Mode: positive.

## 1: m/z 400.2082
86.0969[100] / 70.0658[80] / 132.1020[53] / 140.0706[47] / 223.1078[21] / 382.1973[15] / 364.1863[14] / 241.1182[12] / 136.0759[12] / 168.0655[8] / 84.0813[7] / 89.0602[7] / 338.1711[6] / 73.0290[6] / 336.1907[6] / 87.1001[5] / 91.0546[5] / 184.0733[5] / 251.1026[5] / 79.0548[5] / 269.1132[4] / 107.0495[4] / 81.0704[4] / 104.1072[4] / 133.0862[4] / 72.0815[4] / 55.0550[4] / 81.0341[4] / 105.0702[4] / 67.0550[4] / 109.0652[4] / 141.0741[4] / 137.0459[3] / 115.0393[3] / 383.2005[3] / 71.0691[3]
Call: Small ions: 136.0759 C8H10NO+, 91.0546 C7H7+, 89.0602 C4H9O2+, 86.0969 C5H12N+, 84.0813 C5H10N+, 73.0290 C3H5O2+, 70.0658 C4H8N+. Ranked ion formulas (unconfirmed): C18H30N3O7+ (score 0.29, explains 92%). RT = 138 s

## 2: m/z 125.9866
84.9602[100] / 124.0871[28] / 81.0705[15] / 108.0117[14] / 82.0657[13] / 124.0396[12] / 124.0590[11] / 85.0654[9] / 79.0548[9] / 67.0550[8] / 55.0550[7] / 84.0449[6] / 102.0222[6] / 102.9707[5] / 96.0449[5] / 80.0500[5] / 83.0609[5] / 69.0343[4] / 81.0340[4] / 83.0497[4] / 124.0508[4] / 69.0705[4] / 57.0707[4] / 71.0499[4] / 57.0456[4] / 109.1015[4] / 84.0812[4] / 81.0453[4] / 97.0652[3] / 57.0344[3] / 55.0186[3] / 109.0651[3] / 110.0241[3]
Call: Not annotated. RT = 138 s

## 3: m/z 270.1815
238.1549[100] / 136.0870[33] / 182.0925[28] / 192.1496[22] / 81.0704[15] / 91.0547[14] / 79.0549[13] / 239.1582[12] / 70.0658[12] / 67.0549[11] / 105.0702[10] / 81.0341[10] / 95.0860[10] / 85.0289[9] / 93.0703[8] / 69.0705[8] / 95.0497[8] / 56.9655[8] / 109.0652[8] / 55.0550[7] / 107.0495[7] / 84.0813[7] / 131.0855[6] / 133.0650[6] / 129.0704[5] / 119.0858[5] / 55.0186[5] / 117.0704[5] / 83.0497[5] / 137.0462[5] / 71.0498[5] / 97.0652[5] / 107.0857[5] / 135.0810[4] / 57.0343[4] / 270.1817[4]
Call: Small ions: 136.0870 C7H10N3+, 131.0855 C10H11+, 119.0858 C9H11+, 117.0704 C9H9+, 109.0652 C7H9O+, 107.0495 C7H7O+, 105.0702 C8H9+, 95.0860 C7H11+, 95.0497 C6H7O+, 93.0703 C7H9+, 91.0547 C7H7+, 85.0289 C4H5O2+, 84.0813 C5H10N+, 83.0497 C5H7O+, 81.0704 C6H9+, 81.0341 C5H5O+, 79.0549 C6H7+, 70.0658 C4H8N+, 69.0705 C5H9+, 67.0549 C5H7+, 55.0550 C4H7+, 55.0186 C3H3O+. Ranked ion formulas (unconfirmed): C13H24N3O3+ (score 0.11, explains 92%). RT = 138 s

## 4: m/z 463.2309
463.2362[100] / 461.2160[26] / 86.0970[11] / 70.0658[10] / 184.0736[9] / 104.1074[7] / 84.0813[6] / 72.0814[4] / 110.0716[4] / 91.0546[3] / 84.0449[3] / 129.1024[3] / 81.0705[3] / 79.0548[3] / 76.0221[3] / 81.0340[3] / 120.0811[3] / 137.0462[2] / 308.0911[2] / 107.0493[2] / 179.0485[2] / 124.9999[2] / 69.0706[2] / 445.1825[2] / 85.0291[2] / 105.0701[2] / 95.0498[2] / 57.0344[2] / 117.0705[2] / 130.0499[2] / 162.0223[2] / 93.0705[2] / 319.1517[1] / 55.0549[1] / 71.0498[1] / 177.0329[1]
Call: Small ions: 137.0462 C5H5N4O+, 130.0499 C5H8NO3+, 120.0811 C8H10N+, 117.0705 C9H9+, 110.0716 C5H8N3+, 107.0493 C7H7O+, 105.0701 C8H9+, 104.1074 C5H14NO+, 95.0498 C6H7O+, 93.0705 C7H9+, 91.0546 C7H7+, 86.0970 C5H12N+, 85.0291 C4H5O2+, 84.0813 C5H10N+, 84.0449 C4H6NO+, 81.0705 C6H9+, 81.0340 C5H5O+, 79.0548 C6H7+, 72.0814 C4H10N+, 70.0658 C4H8N+, 69.0706 C5H9+, 57.0344 C3H5O+, 55.0549 C4H7+. RT = 138 s

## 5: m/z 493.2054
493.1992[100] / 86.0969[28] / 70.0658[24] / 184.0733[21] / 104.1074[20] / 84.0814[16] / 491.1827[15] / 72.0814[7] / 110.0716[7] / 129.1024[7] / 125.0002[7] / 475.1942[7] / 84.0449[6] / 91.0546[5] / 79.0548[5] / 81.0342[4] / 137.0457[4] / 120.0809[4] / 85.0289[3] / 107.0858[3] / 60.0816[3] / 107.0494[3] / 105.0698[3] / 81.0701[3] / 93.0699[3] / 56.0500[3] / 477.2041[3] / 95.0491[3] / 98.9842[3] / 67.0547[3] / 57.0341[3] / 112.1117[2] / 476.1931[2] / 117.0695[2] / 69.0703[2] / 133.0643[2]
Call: Small ions: 120.0809 C8H10N+, 110.0716 C5H8N3+, 107.0858 C8H11+, 107.0494 C7H7O+, 105.0698 C8H9+, 104.1074 C5H14NO+, 93.0699 C7H9+, 91.0546 C7H7+, 86.0969 C5H12N+, 85.0289 C4H5O2+, 84.0814 C5H10N+, 84.0449 C4H6NO+, 81.0701 C6H9+, 81.0342 C5H5O+, 79.0548 C6H7+, 72.0814 C4H10N+, 70.0658 C4H8N+, 69.0703 C5H9+, 67.0547 C5H7+, 60.0816 C3H10N+, 57.0341 C3H5O+, 56.0500 C3H6N+. Ranked ion formulas (unconfirmed): C19H34N4O9P+ (score 0.27, explains 89%); C24H30N4NaO6+ (score 0.09, explains 89%). RT = 139 s

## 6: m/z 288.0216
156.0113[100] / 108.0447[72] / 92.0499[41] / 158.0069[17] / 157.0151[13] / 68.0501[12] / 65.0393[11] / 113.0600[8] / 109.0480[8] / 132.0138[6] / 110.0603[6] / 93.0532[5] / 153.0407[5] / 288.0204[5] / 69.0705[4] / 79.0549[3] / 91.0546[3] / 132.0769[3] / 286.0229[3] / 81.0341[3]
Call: Small ions: 108.0447 C6H6NO+, 68.0501 C4H6N+, 65.0393 C5H5+. RT = 139 s

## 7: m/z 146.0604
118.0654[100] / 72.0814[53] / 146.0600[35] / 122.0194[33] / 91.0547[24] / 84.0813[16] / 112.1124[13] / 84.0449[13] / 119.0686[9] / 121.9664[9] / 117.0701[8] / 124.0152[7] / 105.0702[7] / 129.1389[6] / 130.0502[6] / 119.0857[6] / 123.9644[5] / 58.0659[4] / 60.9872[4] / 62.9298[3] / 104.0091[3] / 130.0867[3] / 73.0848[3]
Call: Ion formula C9H8NO+; adduct and structure open. This scan alone may not settle the call. RT = 140 s

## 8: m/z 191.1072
81.0704[100] <C6H9+> / 109.0651[73] <C7H9O+ (loss of C5H6O)> / 167.9770[47] / 91.0547[38] <C7H7+> / 105.0702[35] <C8H9+ (loss of C4H6O2)> / 79.0548[33] <C6H7+> / 81.0340[30] <C5H5O+> / 139.9822[29] / 131.0856[27] <C10H11+ (loss of C2H4O2)> / 133.0649[25] <C9H9O+ (loss of C3H6O)> / 117.0702[23] <C9H9+ (loss of C3H6O2)> / 191.1063[22] <C12H15O2+ (precursor)> / 116.9664[19] / 119.0857[18] <C9H11+ (loss of C3H4O2)> / 147.0804[17] <C10H11O+ (loss of C2H4O)> / 80.9456[16] / 145.1011[15] <C11H13+ (loss of CH2O2)> / 93.0703[15] <C7H9+ (loss of C5H6O2)> / 129.0701[14] <C10H9+ (loss of C2H6O2)> / 67.0548[12] <C5H7+> / 56.9656[12] / 95.0496[10] <C6H7O+ (loss of C6H8O)> / 107.0495[9] <C7H7O+ (loss of C5H8O)> / 55.0186[9] <C3H3O+> / 105.9633[9] / 145.0648[8] <C10H9O+ (loss of C2H6O)> / 154.9692[8] / 57.0342[8] <C3H5O+> / 135.0805[8] <C9H11O+ (loss of C3H4O)> / 82.0738[8] / 98.9560[8] / 107.0859[7] <C8H11+ (loss of C4H4O2)> / 121.0651[7] <C8H9O+ (loss of C4H6O)> / 133.1010[7] <C10H13+ (loss of C2H2O2)> / 128.0197[7] / 147.1168[7] <C11H15+ (loss of CO2)>
Call: Ion formula probably C12H15O2+. (p = 0.89). RT = 140 s

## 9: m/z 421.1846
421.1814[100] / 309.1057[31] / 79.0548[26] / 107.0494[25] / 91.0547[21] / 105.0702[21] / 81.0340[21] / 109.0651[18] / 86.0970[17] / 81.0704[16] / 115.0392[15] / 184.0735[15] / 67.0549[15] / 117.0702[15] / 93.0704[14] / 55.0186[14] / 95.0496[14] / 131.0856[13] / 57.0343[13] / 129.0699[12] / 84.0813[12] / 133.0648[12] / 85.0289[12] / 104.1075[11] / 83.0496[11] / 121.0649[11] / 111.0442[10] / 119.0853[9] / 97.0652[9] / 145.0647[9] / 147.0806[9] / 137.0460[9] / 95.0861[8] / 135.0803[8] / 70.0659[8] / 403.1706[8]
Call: Small ions: 137.0460 C5H5N4O+, 131.0856 C10H11+, 129.0699 C10H9+, 121.0649 C8H9O+, 119.0853 C9H11+, 117.0702 C9H9+, 115.0392 C5H7O3+, 111.0442 C6H7O2+, 109.0651 C7H9O+, 107.0494 C7H7O+, 105.0702 C8H9+, 104.1075 C5H14NO+, 97.0652 C6H9O+, 95.0861 C7H11+, 95.0496 C6H7O+, 93.0704 C7H9+, 91.0547 C7H7+, 86.0970 C5H12N+, 85.0289 C4H5O2+, 84.0813 C5H10N+, 83.0496 C5H7O+, 81.0704 C6H9+, 81.0340 C5H5O+, 79.0548 C6H7+, 70.0659 C4H8N+, 67.0549 C5H7+, 57.0343 C3H5O+, 55.0186 C3H3O+. RT = 140 s

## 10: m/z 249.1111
249.1098[100] <C12H18NaO4+ (precursor)> / 91.0546[35] <C7H7+> / 79.0548[29] <C6H7+> / 129.0701[27] <C10H9+> / 81.0341[25] <C5H5O+> / 105.0702[25] <C8H9+> / 107.0494[23] <C7H7O+> / 124.0871[21] / 81.0704[21] <C6H9+> / 159.0828[20] / 189.0911[19] <C12H13O2+ (loss of H5NaO2)> / 67.0549[19] <C5H7+> / 131.0856[19] <C10H11+> / 93.0704[18] <C7H9+> / 117.0700[18] <C9H9+> / 59.0499[18] <C3H7O+> / 95.0496[17] <C6H7O+> / 143.0856[17] <C11H11+> / 119.0857[15] <C9H11+> / 85.0289[14] <C4H5O2+> / 109.0650[13] <C7H9O+> / 175.0755[13] <C11H11O2+ (loss of CH7NaO2)> / 133.0649[13] <C9H9O+> / 56.9655[13] / 147.0807[12] <C10H11O+> / 55.0185[12] <C3H3O+> / 171.0806[12] <C12H11O+ (loss of H7NaO3)> / 145.0650[11] <C10H9O+> / 57.0343[11] <C3H5O+> / 121.0650[11] <C8H9O+> / 161.0959[11] <C11H13O+ (loss of CH5NaO3)> / 71.0498[11] <C4H7O+> / 135.0806[11] <C9H11O+> / 69.0706[11] <C5H9+> / 83.0497[10] <C5H7O+> / 122.0272[10]
Call: Ion formula probably C12H18NaO4+. (p = 0.78). RT = 141 s

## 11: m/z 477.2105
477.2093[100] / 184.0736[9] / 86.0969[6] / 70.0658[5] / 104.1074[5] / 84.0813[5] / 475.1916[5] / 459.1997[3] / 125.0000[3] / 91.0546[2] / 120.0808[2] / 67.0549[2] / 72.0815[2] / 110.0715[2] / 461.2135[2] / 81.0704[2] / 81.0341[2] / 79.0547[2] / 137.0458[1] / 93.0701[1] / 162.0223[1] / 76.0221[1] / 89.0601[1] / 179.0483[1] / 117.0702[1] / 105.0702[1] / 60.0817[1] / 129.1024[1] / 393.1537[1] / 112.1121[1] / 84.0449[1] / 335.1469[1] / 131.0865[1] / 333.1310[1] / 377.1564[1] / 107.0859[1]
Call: Small ions: 131.0865 C10H11+, 129.1024 C6H13N2O+, 120.0808 C8H10N+, 117.0702 C9H9+, 112.1121 C7H14N+, 110.0715 C5H8N3+, 107.0859 C8H11+, 105.0702 C8H9+, 104.1074 C5H14NO+, 93.0701 C7H9+, 91.0546 C7H7+, 89.0601 C4H9O2+, 86.0969 C5H12N+, 84.0813 C5H10N+, 84.0449 C4H6NO+, 81.0704 C6H9+, 81.0341 C5H5O+, 79.0547 C6H7+, 72.0815 C4H10N+, 70.0658 C4H8N+, 67.0549 C5H7+, 60.0817 C3H10N+. RT = 141 s

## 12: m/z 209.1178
135.0806[100] <C9H11O+ (loss of C3H6O2)> / 117.0701[85] <C9H9+ (loss of C3H8O3)> / 91.0547[78] <C7H7+> / 84.9603[72] / 209.1172[70] <C12H17O3+ (precursor)> / 105.0703[69] <C8H9+> / 79.0549[67] <C6H7+> / 149.0962[64] <C10H13O+ (loss of C2H4O2)> / 81.0705[62] <C6H9+> / 191.1068[49] <C12H15O2+ (loss of H2O)> / 147.0806[46] <C10H11O+ (loss of C2H6O2)> / 109.0652[43] <C7H9O+> / 93.0704[43] <C7H9+> / 119.0858[42] <C9H11+ (loss of C3H6O3)> / 107.0495[40] <C7H7O+> / 121.0651[38] <C8H9O+ (loss of C4H8O2)> / 133.0650[38] <C9H9O+ (loss of C3H8O2)> / 67.0549[38] <C5H7+> / 81.0341[38] <C5H5O+> / 95.0496[35] <C6H7O+> / 177.0911[34] <C11H13O2+ (loss of CH4O)> / 56.9656[34] / 149.0601[31] <C9H9O2+ (loss of C3H8O)> / 95.0860[31] <C7H11+> / 207.1014[29] / 83.0497[27] <C5H7O+> / 107.0859[27] <C8H11+> / 55.0186[26] <C3H3O+> / 57.0342[26] <C3H5O+> / 69.0706[26] <C5H9+> / 73.0654[23] <C4H9O+> / 121.1016[22] <C9H13+ (loss of C3H4O3)> / 55.0550[22] <C4H7+> / 129.0701[22] <C10H9+ (loss of C2H8O3)> / 71.0498[22] <C4H7O+> / 131.0858[21] <C10H11+ (loss of C2H6O3)>
Call: Ion formula probably C12H17O3+. This scan alone may not settle the call. (p = 0.87). RT = 142 s

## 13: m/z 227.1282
135.0805[100] <C9H11O+ (loss of C3H8O3)> / 117.0701[62] <C9H9+> / 163.0753[49] <C10H11O2+ (loss of C2H8O2)> / 93.0703[45] <C7H9+> / 81.0341[43] <C5H5O+> / 105.0702[39] <C8H9+> / 91.0547[34] <C7H7+> / 177.0910[34] <C11H13O2+ (loss of CH6O2)> / 107.0858[29] <C8H11+> / 121.0650[27] <C8H9O+> / 79.0548[25] <C6H7+> / 195.1017[22] <C11H15O3+ (loss of CH4O)> / 109.0651[21] <C7H9O+> / 133.0649[17] <C9H9O+ (loss of C3H10O3)> / 85.0653[16] <C5H9O+> / 167.1066[16] <C10H15O2+ (loss of C2H4O2)> / 137.0597[15] <C8H9O2+ (loss of C4H10O2)> / 67.0549[14] <C5H7+> / 151.0754[14] <C9H11O2+ (loss of C3H8O2)> / 119.0857[14] <C9H11+> / 81.0704[14] <C6H9+> / 123.0806[10] <C8H11O+> / 136.0840[9] / 149.0962[9] <C10H13O+ (loss of C2H6O3)> / 145.0649[9] <C10H9O+ (loss of C2H10O3)> / 107.0495[8] <C7H7O+> / 209.1171[8] <C12H17O3+ (loss of H2O)> / 59.0499[8] <C3H7O+> / 95.0495[7] <C6H7O+> / 55.0187[7] <C3H3O+> / 71.0497[7] <C4H7O+> / 127.0756[7] <C7H11O2+> / 85.0289[6] <C4H5O2+> / 227.1276[6] <C12H19O4+ (precursor)> / 115.0544[6] <C9H7+> / 95.0860[6] <C7H11+>
Call: C12H19O4+; most likely C12H18O4 as [M+H]+. No structure assigned. (p = 0.86). RT = 142 s.
Possible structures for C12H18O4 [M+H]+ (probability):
- dimethyl (2E,8E)-deca-2,8-dienedioate, COC(=O)C=CCCCCC=CC(=O)OC: 12%
- C=C(C=O)C1CCC2C(OC)OC(OC)C12: 4%
- COC(=O)C1=COC(OC)C2C(C)CCC12: 3%
- not listed: 81%

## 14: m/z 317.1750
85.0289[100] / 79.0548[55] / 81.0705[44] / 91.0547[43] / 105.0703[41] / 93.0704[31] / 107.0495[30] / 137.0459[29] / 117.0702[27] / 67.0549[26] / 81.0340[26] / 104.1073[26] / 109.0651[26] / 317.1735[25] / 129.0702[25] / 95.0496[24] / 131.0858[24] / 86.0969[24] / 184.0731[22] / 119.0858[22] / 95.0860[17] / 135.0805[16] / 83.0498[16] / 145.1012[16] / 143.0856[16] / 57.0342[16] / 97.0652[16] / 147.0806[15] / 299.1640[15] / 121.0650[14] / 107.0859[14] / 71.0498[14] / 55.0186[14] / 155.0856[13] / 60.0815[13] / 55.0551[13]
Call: Small ions: 155.0856 C12H11+, 145.1012 C11H13+, 143.0856 C11H11+, 131.0858 C10H11+, 129.0702 C10H9+, 121.0650 C8H9O+, 119.0858 C9H11+, 117.0702 C9H9+, 109.0651 C7H9O+, 107.0859 C8H11+, 107.0495 C7H7O+, 105.0703 C8H9+, 104.1073 C5H14NO+, 97.0652 C6H9O+, 95.0860 C7H11+, 95.0496 C6H7O+, 93.0704 C7H9+, 91.0547 C7H7+, 86.0969 C5H12N+, 85.0289 C4H5O2+, 83.0498 C5H7O+, 81.0705 C6H9+, 81.0340 C5H5O+, 79.0548 C6H7+, 71.0498 C4H7O+, 67.0549 C5H7+, 60.0815 C3H10N+, 57.0342 C3H5O+, 55.0551 C4H7+, 55.0186 C3H3O+. RT = 142 s

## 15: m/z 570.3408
184.0734[100] <C5H15NO4P+> / 104.1073[81] <C5H14NO+> / 86.0969[50] <C5H12N+> / 125.0000[28] <C2H6O4P+> / 60.0815[16] <C3H10N+> / 570.3401[10] <C26H53NO10P+ (precursor)> / 552.3299[9] <C26H51NO9P+ (loss of H2O)> / 412.2092[7] <C17H35NO8P+> / 534.3193[7] <C26H49NO8P+ (loss of 2 H2O)> / 452.2402[7] / 71.0736[5] / 185.0770[4] / 98.9846[3] / 105.1105[3]
Call: A weak lead: LPC 18:1;O3, C26H52NO10P, [M+H]+. This scan alone may not settle the call. (p = 0.87). RT = 143 s

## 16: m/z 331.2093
331.2096[100] <C15H32NaO6+ (precursor)> / 137.0459[93] <C4H9O5+> / 85.0289[18] <C4H5O2+> / 67.0549[17] <C5H7+> / 79.0548[16] <C6H7+> / 91.0546[12] <C7H7+> / 81.0704[12] <C6H9+> / 107.0494[11] <C7H7O+> / 109.0651[9] <C7H9O+> / 95.0496[8] <C6H7O+> / 117.0701[8] <C9H9+> / 93.0703[8] <C7H9+> / 105.0703[8] <C8H9+> / 109.1014[7] <C8H13+> / 129.0700[7] <C10H9+> / 95.0859[7] <C7H11+> / 57.0342[7] <C3H5O+> / 81.0340[7] <C5H5O+> / 55.0186[6] <C3H3O+> / 131.0856[6] <C10H11+> / 69.0705[6] <C5H9+> / 86.0969[5] / 143.0856[5] <C11H11+> / 133.0649[5] <C9H9O+> / 145.0649[5] / 83.0496[5] <C5H7O+> / 155.0858[5] / 184.0729[5] / 107.0858[5] <C8H11+> / 119.0855[5] <C9H11+> / 121.0648[5] <C8H9O+> / 104.1073[4] / 159.0806[4] / 55.0550[4] <C4H7+> / 138.0503[4] / 147.0803[4] <C10H11O+>
Call: [M+Na]+ of C15H32O6; a weak lead is PPG (5), CC(O)COC(C)COC(C)COC(C)COC(C)CO or something close to it. This ion alone may not settle the call. (p = 0.54). RT = 143 s

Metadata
Organism: Mus musculus
Mass spectrometer: Q Exactive
Method: C8 column, positive mode, Q Exactive
Material: heart slices
Latitude and longitude as deposited: 35.19 N, 97.44 W
Extract: methanol-water (1:1)
Project: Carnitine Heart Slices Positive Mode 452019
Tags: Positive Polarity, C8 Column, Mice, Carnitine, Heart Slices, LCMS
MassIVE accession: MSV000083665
